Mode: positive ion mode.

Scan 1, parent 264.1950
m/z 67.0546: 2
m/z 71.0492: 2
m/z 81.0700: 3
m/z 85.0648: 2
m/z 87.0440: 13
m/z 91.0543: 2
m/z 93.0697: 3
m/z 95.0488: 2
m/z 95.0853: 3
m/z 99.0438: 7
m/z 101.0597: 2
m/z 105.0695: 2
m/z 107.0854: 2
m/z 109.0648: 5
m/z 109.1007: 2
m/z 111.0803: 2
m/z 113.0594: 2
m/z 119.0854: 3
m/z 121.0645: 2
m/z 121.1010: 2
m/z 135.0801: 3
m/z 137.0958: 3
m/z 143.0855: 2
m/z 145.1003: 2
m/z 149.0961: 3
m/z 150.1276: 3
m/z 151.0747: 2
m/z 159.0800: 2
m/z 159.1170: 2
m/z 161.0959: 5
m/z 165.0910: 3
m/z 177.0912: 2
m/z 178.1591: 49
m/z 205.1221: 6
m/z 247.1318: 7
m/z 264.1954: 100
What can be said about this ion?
Tentative composition C16H26NO2+. Elutes at 3.7 min.
Fragment ions: 71.0492 = C4H7O+; 81.0700 = C6H9+; 85.0648 = C5H9O+; 87.0440 = C4H7O2+; 93.0697 = C7H9+; 95.0853 = C7H11+; 99.0438 = C5H7O2+; 101.0597 = C5H9O2+; 105.0695 = C8H9+; 109.0648 = C7H9O+; 109.1007 = C8H13+; 119.0854 = C9H11+; 121.0645 = C8H9O+; 121.1010 = C9H13+; 135.0801 = C9H11O+; 137.0958 = C9H13O+; 149.0961 = C10H13O+; 150.1276 = C10H16N+; 159.1170 = C12H15+; 161.0959 = C11H13O+; 165.0910 = C10H13O2+ loss of C6H13N; 177.0912 = C11H13O2+ loss of C5H13N; 178.1591 = C12H20N+ loss of C4H6O2; 205.1221 = C13H17O2+ loss of C3H9N; 264.1954 = C16H26NO2+ precursor

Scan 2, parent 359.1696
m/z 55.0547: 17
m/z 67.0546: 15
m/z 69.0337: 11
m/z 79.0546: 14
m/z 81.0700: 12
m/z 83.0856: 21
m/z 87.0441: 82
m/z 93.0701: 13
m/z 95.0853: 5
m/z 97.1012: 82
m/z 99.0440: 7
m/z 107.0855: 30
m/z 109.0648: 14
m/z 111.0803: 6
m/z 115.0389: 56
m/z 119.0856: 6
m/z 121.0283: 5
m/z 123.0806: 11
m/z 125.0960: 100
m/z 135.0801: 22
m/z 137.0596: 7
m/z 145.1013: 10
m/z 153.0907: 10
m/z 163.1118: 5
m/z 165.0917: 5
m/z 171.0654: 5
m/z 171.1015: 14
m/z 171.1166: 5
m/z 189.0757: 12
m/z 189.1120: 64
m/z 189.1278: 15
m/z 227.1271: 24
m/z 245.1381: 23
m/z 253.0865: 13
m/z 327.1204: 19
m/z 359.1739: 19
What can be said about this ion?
Tentative composition C17H27O8+. Elutes at 3.7 min.
Fragment ions: 55.0547 = C4H7+; 67.0546 = C5H7+; 69.0337 = C4H5O+; 79.0546 = C6H7+; 81.0700 = C6H9+; 83.0856 = C6H11+; 87.0441 = C4H7O2+; 93.0701 = C7H9+; 95.0853 = C7H11+; 97.1012 = C7H13+; 99.0440 = C5H7O2+; 107.0855 = C8H11+; 109.0648 = C7H9O+; 111.0803 = C7H11O+; 115.0389 = C5H7O3+; 119.0856 = C9H11+; 121.0283 = C7H5O2+; 123.0806 = C8H11O+; 125.0960 = C8H13O+; 135.0801 = C9H11O+; 137.0596 = C8H9O2+; 145.1013 = C11H13+; 153.0907 = C9H13O2+; 163.1118 = C11H15O+; 165.0917 = C10H13O2+; 171.0654 = C8H11O4+; 171.1015 = C9H15O3+; 171.1166 = C13H15+; 189.0757 = C8H13O5+; 189.1120 = C9H17O4+; 189.1278 = C13H17O+; 227.1271 = C12H19O4+; 245.1381 = C12H21O5+; 359.1739 = C17H27O8+ precursor

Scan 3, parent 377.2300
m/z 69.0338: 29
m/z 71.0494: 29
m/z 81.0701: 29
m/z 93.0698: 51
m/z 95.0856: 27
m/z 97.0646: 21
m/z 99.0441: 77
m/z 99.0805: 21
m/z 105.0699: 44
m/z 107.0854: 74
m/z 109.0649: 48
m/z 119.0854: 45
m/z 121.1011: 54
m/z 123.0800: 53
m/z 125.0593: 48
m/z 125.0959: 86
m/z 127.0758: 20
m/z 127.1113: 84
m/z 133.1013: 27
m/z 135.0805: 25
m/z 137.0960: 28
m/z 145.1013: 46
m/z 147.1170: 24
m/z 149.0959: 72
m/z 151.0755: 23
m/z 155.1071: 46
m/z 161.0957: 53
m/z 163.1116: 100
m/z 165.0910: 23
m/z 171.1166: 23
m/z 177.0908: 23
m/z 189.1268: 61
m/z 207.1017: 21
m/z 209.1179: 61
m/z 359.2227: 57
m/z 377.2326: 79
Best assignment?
Tentative composition C22H33O5+. Elutes at 3.8 min.
Fragment ions: 69.0338 = C4H5O+; 71.0494 = C4H7O+; 81.0701 = C6H9+; 93.0698 = C7H9+; 95.0856 = C7H11+; 97.0646 = C6H9O+; 99.0441 = C5H7O2+; 99.0805 = C6H11O+; 105.0699 = C8H9+; 107.0854 = C8H11+; 109.0649 = C7H9O+; 119.0854 = C9H11+; 121.1011 = C9H13+; 123.0800 = C8H11O+; 125.0593 = C7H9O2+; 125.0959 = C8H13O+; 127.0758 = C7H11O2+; 127.1113 = C8H15O+; 133.1013 = C10H13+; 135.0805 = C9H11O+; 137.0960 = C9H13O+; 145.1013 = C11H13+; 147.1170 = C11H15+; 149.0959 = C10H13O+; 151.0755 = C9H11O2+; 155.1071 = C9H15O2+; 161.0957 = C11H13O+; 163.1116 = C11H15O+; 165.0910 = C10H13O2+; 171.1166 = C13H15+; 177.0908 = C11H13O2+; 189.1268 = C13H17O+; 207.1017 = C12H15O3+; 209.1179 = C12H17O3+; 359.2227 = C22H31O4+ loss of H2O; 377.2326 = C22H33O5+ precursor

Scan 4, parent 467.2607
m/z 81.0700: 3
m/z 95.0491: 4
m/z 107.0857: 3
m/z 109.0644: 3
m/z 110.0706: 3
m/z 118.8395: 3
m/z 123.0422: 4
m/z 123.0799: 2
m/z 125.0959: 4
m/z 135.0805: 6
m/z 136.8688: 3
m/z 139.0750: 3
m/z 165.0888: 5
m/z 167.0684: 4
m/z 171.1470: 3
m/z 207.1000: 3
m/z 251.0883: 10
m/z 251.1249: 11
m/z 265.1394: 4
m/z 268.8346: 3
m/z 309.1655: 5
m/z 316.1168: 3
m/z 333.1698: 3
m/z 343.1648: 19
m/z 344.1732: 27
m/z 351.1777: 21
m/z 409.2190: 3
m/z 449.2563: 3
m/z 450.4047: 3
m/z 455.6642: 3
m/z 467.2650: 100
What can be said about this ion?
By mass alone: 135.0805 C9H11O+, 125.0959 C8H13O+, 110.0706 C5H8N3+, 109.0644 C7H9O+, 107.0857 C8H11+, 95.0491 C6H7O+, 81.0700 C6H9+. Elutes at 3.8 min.

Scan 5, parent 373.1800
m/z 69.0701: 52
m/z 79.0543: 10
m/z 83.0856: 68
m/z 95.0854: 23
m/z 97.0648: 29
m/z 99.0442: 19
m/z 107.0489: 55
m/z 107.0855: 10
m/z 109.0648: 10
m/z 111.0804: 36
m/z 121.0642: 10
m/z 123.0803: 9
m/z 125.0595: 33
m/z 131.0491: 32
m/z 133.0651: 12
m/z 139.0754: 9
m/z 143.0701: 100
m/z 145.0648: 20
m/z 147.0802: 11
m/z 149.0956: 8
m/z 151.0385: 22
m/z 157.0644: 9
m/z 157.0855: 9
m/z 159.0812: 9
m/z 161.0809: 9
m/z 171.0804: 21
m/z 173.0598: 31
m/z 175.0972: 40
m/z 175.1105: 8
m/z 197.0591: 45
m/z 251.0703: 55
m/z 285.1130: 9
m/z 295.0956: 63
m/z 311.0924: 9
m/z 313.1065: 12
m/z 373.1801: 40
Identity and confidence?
By mass alone: 161.0809 C7H13O4+, 157.0855 C8H13O3+, 149.0956 C10H13O+, 143.0701 C7H11O3+, 139.0754 C8H11O2+, 125.0595 C7H9O2+, 123.0803 C8H11O+, 111.0804 C7H11O+, 109.0648 C7H9O+, 107.0855 C8H11+, 107.0489 C7H7O+, 99.0442 C5H7O2+, 97.0648 C6H9O+, 95.0854 C7H11+, 83.0856 C6H11+, 79.0543 C6H7+, 69.0701 C5H9+. Elutes at 3.8 min.

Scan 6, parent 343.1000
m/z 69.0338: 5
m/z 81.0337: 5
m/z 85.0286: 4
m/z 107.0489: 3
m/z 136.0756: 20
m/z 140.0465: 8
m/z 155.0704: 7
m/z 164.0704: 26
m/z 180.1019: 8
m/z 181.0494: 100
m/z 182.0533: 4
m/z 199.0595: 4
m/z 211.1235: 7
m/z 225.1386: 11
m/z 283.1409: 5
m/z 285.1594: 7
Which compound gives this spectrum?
By mass alone: 155.0704 C8H11O3+, 136.0756 C8H10NO+. Often a marker: 136.0756 (tyrosine immonium); isomers are possible. Elutes at 3.8 min.

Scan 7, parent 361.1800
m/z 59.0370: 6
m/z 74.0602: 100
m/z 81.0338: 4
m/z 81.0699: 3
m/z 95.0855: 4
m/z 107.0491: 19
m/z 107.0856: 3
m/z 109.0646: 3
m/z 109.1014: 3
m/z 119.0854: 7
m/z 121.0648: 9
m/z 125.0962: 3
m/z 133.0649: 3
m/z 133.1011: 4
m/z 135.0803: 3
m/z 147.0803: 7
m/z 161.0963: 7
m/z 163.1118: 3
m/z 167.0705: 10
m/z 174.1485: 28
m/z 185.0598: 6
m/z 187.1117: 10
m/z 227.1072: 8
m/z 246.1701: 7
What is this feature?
By mass alone: 174.1485 C9H20NO2+, 167.0705 C9H11O3+, 121.0648 C8H9O+, 119.0854 C9H11+, 107.0491 C7H7O+, 74.0602 C3H8NO+. Elutes at 3.8 min.

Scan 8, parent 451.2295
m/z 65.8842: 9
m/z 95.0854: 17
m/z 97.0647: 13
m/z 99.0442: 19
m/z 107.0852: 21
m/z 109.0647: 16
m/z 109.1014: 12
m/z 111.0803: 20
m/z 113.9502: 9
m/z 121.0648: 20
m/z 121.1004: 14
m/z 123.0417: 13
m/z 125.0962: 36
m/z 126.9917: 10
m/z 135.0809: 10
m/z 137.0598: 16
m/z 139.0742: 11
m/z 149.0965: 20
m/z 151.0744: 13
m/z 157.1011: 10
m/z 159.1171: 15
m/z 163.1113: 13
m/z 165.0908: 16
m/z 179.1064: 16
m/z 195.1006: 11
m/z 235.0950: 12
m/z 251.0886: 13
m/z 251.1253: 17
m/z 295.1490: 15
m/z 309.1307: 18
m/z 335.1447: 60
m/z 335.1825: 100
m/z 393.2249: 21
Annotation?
Tentative composition C22H36NaO8+. Elutes at 3.9 min.
Fragment ions: 95.0854 = C7H11+; 97.0647 = C6H9O+; 99.0442 = C5H7O2+; 107.0852 = C8H11+; 109.0647 = C7H9O+; 109.1014 = C8H13+; 111.0803 = C7H11O+; 121.0648 = C8H9O+; 121.1004 = C9H13+; 123.0417 = C5H8NaO2+; 125.0962 = C8H13O+; 135.0809 = C9H11O+; 137.0598 = C8H9O2+; 149.0965 = C10H13O+; 151.0744 = C9H11O2+; 157.1011 = C12H13+; 159.1171 = C12H15+; 163.1113 = C11H15O+; 165.0908 = C10H13O2+; 179.1064 = C11H15O2+; 195.1006 = C11H15O3+; 251.0886 = C11H16NaO5+; 251.1253 = C12H20NaO4+; 309.1307 = C14H22NaO6+; 335.1825 = C17H28NaO5+; 393.2249 = C20H34NaO6+ loss of C2H2O2

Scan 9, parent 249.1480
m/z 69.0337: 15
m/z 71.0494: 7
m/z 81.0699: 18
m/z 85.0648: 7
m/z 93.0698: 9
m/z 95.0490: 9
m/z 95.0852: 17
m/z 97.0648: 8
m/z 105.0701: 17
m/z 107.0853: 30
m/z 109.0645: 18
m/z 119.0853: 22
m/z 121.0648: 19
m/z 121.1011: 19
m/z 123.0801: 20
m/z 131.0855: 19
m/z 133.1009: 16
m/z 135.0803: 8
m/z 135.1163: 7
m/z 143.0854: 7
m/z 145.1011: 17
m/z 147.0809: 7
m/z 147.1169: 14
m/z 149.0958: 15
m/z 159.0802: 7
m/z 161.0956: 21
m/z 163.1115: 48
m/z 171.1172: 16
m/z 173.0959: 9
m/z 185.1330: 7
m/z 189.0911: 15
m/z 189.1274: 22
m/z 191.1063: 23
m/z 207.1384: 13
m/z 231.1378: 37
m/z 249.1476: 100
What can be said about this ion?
Composition C15H21O3+; not identified further. This scan alone may not settle the call. Elutes at 4.0 min.
Fragment ions: 69.0337 = C4H5O+; 71.0494 = C4H7O+; 81.0699 = C6H9+; 85.0648 = C5H9O+; 93.0698 = C7H9+; 95.0490 = C6H7O+; 95.0852 = C7H11+; 97.0648 = C6H9O+; 105.0701 = C8H9+; 107.0853 = C8H11+; 109.0645 = C7H9O+; 119.0853 = C9H11+; 121.0648 = C8H9O+; 121.1011 = C9H13+; 123.0801 = C8H11O+; 131.0855 = C10H11+; 133.1009 = C10H13+; 135.0803 = C9H11O+; 135.1163 = C10H15+; 143.0854 = C11H11+; 145.1011 = C11H13+; 147.0809 = C10H11O+; 147.1169 = C11H15+; 149.0958 = C10H13O+; 159.0802 = C11H11O+ loss of C4H10O2; 161.0956 = C11H13O+ loss of C4H8O2; 163.1115 = C11H15O+ loss of C4H6O2; 171.1172 = C13H15+ loss of C2H6O3; 173.0959 = C12H13O+ loss of C3H8O2; 185.1330 = C14H17+ loss of CH2O2 + H2O; 189.0911 = C12H13O2+ loss of C3H8O; 189.1274 = C13H17O+ loss of C2H4O2; 191.1063 = C12H15O2+ loss of C3H6O; 207.1384 = C13H19O2+ loss of C2H2O; 231.1378 = C15H19O2+ loss of H2O; 249.1476 = C15H21O3+ precursor

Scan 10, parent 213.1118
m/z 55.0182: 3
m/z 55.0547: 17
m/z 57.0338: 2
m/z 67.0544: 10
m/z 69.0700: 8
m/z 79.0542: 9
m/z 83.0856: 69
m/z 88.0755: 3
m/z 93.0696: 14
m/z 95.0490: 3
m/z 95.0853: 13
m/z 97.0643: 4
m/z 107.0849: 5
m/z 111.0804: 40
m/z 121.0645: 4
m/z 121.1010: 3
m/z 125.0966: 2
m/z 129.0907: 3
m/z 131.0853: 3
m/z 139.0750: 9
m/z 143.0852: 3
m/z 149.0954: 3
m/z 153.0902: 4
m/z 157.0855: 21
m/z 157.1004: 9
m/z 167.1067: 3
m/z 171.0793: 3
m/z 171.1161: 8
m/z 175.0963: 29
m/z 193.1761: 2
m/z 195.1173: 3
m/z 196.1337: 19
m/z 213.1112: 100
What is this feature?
Likely formula C11H16O4 ([M+H]+, ion C11H17O4+). Elutes at 4.0 min.
Fragment ions: 55.0547 = C4H7+; 67.0544 = C5H7+; 69.0700 = C5H9+; 79.0542 = C6H7+; 83.0856 = C6H11+; 93.0696 = C7H9+; 95.0490 = C6H7O+; 95.0853 = C7H11+; 97.0643 = C6H9O+; 107.0849 = C8H11+; 111.0804 = C7H11O+; 121.0645 = C8H9O+ loss of C3H8O3; 121.1010 = C9H13+ loss of C2H4O4; 129.0907 = C7H13O2+ loss of C4H4O2; 139.0750 = C8H11O2+ loss of C3H6O2; 149.0954 = C10H13O+ loss of CH2O2 + H2O; 153.0902 = C9H13O2+ loss of C2H4O2; 157.0855 = C8H13O3+ loss of C3H4O; 175.0963 = C8H15O4+ loss of C3H2; 213.1112 = C11H17O4+ precursor
Structure candidates, most likely first: 8-oxo-8-prop-2-ynoxyoctanoic acid, C#CCOC(=O)CCCCCCC(=O)O as [M+H]+: 0.29; 8-(oxiran-2-ylmethoxy)-8-oxooctanoic acid, O=C(O)CCCCCCC(=O)OCC1CO1 as [M+H-H2O]+: 0.07; none of these: 0.64

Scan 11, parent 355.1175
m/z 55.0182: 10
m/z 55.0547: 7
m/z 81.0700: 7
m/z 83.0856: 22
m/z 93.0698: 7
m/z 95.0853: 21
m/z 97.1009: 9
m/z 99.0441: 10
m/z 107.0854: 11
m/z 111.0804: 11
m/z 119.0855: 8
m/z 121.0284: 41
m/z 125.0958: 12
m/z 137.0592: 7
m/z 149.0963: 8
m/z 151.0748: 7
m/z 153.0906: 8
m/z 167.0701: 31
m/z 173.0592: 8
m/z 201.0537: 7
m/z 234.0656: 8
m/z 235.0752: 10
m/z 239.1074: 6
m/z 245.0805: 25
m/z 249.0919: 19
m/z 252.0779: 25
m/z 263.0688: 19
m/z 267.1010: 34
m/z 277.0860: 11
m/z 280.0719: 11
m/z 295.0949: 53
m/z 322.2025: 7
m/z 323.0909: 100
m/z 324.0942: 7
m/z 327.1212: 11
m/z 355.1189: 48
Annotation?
Likely formula C20H18O6 ([M+H]+, ion C20H19O6+). Elutes at 4.1 min.
Fragment ions: 55.0182 = C3H3O+; 55.0547 = C4H7+; 81.0700 = C6H9+; 83.0856 = C6H11+; 93.0698 = C7H9+; 95.0853 = C7H11+; 99.0441 = C5H7O2+; 107.0854 = C8H11+; 111.0804 = C7H11O+; 119.0855 = C9H11+; 121.0284 = C7H5O2+; 125.0958 = C8H13O+; 137.0592 = C8H9O2+; 149.0963 = C10H13O+; 151.0748 = C9H11O2+; 153.0906 = C9H13O2+; 167.0701 = C9H11O3+; 173.0592 = C11H9O2+; 201.0537 = C12H9O3+; 235.0752 = C16H11O2+; 239.1074 = C16H15O2+; 245.0805 = C14H13O4+; 252.0779 = C16H12O3+•; 267.1010 = C17H15O3+ loss of C3H4O3; 277.0860 = C18H13O3+ loss of C2H6O3; 280.0719 = C17H12O4+•; 323.0909 = C19H15O5+ loss of CH4O; 327.1212 = C19H19O5+ loss of CO; 355.1189 = C20H19O6+ precursor

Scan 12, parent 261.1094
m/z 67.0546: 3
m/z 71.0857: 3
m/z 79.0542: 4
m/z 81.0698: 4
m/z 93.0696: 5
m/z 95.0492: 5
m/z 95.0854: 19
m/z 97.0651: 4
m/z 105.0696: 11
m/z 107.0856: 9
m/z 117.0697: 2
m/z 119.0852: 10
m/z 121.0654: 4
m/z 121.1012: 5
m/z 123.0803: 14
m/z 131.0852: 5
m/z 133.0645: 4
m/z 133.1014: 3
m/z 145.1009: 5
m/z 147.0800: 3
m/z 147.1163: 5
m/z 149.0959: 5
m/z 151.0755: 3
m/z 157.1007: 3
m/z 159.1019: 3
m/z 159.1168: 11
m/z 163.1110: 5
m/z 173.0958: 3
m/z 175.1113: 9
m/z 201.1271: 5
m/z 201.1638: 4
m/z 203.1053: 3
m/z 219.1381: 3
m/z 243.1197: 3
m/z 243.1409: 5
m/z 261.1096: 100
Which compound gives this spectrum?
Tentative composition C13H18NaO4+. Elutes at 4.1 min.
Fragment ions: 67.0546 = C5H7+; 71.0857 = C5H11+; 79.0542 = C6H7+; 81.0698 = C6H9+; 93.0696 = C7H9+; 95.0492 = C6H7O+; 95.0854 = C7H11+; 97.0651 = C6H9O+; 105.0696 = C8H9+; 107.0856 = C8H11+; 117.0697 = C9H9+; 119.0852 = C9H11+; 121.0654 = C8H9O+; 121.1012 = C9H13+; 123.0803 = C8H11O+; 131.0852 = C10H11+; 133.0645 = C9H9O+; 133.1014 = C10H13+; 145.1009 = C11H13+; 147.0800 = C10H11O+; 147.1163 = C11H15+; 149.0959 = C10H13O+; 151.0755 = C9H11O2+; 157.1007 = C12H13+; 159.1019 = C8H15O3+; 159.1168 = C12H15+; 163.1110 = C11H15O+ loss of C2H3NaO3; 173.0958 = C12H13O+ loss of CH5NaO3; 175.1113 = C12H15O+ loss of CH3NaO3; 261.1096 = C13H18NaO4+ precursor

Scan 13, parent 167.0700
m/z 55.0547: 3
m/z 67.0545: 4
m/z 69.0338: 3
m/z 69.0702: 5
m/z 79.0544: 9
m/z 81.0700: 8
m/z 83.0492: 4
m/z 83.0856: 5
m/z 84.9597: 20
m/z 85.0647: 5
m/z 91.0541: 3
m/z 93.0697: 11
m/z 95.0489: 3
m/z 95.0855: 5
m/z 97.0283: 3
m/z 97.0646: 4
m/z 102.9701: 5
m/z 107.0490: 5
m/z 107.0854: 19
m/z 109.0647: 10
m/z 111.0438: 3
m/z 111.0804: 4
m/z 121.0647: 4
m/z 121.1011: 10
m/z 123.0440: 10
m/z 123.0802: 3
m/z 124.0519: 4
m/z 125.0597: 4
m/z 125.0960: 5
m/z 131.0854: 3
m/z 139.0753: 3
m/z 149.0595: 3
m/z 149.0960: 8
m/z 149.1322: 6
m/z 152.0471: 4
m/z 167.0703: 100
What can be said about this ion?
Composition C9H11O3+; not identified further. Elutes at 4.2 min.
Fragment ions: 55.0547 = C4H7+; 67.0545 = C5H7+; 69.0338 = C4H5O+ loss of C5H6O2; 69.0702 = C5H9+ loss of C4H2O3; 79.0544 = C6H7+ loss of C3H4O3; 81.0700 = C6H9+ loss of C3H2O3; 83.0492 = C5H7O+ loss of C4H4O2; 83.0856 = C6H11+ loss of C3O3; 85.0647 = C5H9O+ loss of C4H2O2; 91.0541 = C7H7+ loss of C2H4O3; 93.0697 = C7H9+ loss of C2H2O3; 95.0489 = C6H7O+ loss of C3H4O2; 95.0855 = C7H11+ loss of C2O3; 97.0283 = C5H5O2+ loss of C4H6O; 97.0646 = C6H9O+ loss of C3H2O2; 107.0490 = C7H7O+ loss of C2H4O2; 109.0647 = C7H9O+ loss of C2H2O2; 111.0438 = C6H7O2+ loss of C3H4O; 111.0804 = C7H11O+ loss of C2O2; 121.0647 = C8H9O+ loss of CH2O2; 123.0440 = C7H7O2+ loss of C2H4O; 123.0802 = C8H11O+ loss of CO2; 124.0519 = C7H8O2+•; 125.0597 = C7H9O2+ loss of C2H2O; 139.0753 = C8H11O2+ loss of CO; 149.0595 = C9H9O2+ loss of H2O; 152.0471 = C8H8O3+•; 167.0703 = C9H11O3+ precursor
Structure candidates, most likely first: COc1cc(CO)cc(OC)c1O as [M+H-H2O]+: 0.06; 2,4-Dimethoxybenzaldehyde, COc1ccc(C=O)c(OC)c1 as [M+H]+: 0.04; none of these: 0.90

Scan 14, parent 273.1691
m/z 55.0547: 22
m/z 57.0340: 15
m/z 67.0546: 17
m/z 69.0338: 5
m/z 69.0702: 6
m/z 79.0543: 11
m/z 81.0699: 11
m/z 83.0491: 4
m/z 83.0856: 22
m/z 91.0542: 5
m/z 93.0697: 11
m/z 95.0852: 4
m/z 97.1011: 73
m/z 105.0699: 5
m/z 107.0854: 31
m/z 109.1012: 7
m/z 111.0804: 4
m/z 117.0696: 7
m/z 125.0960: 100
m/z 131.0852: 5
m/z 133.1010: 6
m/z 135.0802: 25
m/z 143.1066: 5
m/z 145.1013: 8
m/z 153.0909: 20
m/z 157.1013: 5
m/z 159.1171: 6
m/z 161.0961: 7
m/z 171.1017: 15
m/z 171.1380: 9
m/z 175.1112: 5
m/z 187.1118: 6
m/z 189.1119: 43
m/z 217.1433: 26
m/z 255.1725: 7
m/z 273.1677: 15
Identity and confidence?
Likely formula C14H24O5 ([M+H]+, ion C14H25O5+). Elutes at 4.2 min.
Fragment ions: 55.0547 = C4H7+; 57.0340 = C3H5O+; 67.0546 = C5H7+; 69.0338 = C4H5O+; 69.0702 = C5H9+; 79.0543 = C6H7+; 81.0699 = C6H9+; 83.0491 = C5H7O+; 83.0856 = C6H11+; 91.0542 = C7H7+; 93.0697 = C7H9+; 95.0852 = C7H11+; 97.1011 = C7H13+; 105.0699 = C8H9+; 107.0854 = C8H11+; 109.1012 = C8H13+; 111.0804 = C7H11O+; 117.0696 = C9H9+; 125.0960 = C8H13O+; 131.0852 = C10H11+; 133.1010 = C10H13+; 135.0802 = C9H11O+; 143.1066 = C8H15O2+; 145.1013 = C11H13+; 153.0909 = C9H13O2+; 157.1013 = C12H13+; 159.1171 = C12H15+; 161.0961 = C11H13O+; 171.1017 = C9H15O3+; 171.1380 = C10H19O2+; 175.1112 = C12H15O+ loss of C2H10O4; 187.1118 = C13H15O+ loss of CH10O4; 189.1119 = C9H17O4+ loss of C5H8O; 217.1433 = C11H21O4+ loss of C3H4O; 273.1677 = C14H25O5+ precursor

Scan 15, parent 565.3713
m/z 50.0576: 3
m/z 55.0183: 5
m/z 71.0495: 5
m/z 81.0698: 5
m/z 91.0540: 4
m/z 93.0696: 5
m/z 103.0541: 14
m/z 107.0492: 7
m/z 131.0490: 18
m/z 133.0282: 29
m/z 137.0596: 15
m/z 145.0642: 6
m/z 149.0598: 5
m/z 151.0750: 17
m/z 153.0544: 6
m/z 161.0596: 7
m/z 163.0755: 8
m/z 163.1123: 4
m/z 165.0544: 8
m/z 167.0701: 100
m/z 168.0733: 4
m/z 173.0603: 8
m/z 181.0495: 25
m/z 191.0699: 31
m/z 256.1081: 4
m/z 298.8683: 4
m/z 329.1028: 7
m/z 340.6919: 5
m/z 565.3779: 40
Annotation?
By mass alone: 153.0544 C8H9O3+, 107.0492 C7H7O+, 103.0541 C8H7+, 71.0495 C4H7O+. Ranked ion formulas (unconfirmed): C32H53O8+, score 0.49. Elutes at 4.3 min.

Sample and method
Source: Homo sapiens
Mass spectrometer: Q Exactive
Preparation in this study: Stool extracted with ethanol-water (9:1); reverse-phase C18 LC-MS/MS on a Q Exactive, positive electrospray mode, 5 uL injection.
Sample: material: stool; treatment: sleep restriction/sleep loss; time: visit 2; method: C18 reverse phase, positive mode, Q Exactive; extract: ethanol-water (9:1)
Project: ONR Primary - Stool
